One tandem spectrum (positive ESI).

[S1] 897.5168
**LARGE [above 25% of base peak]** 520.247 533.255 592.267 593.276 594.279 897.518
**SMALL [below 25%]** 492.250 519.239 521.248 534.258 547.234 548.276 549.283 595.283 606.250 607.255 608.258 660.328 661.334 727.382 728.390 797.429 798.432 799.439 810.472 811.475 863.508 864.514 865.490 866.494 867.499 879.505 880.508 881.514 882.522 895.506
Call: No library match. Formula: undetermined. Neutral losses: H2O to 879.505, CH4O to 865.490. Retention time: 10.8 min.

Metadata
Source given for the study: food metagenome
Mass spectrometer: maXis
Study design: Global FoodOmics survey of thousands of food and beverage samples, ethanol-extracted and profiled by untargeted LC-MS/MS. It includes a cider fermentation time series of apple juice and skin sampled over fermentation days across orchards and apple varieties.
Method: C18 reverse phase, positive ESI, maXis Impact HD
Material: food
Extract: ethanol-water
Study: GFOP - Food - Plate1-26;28
Keywords: Food, Global FoodOmics, GFOP, Beverage
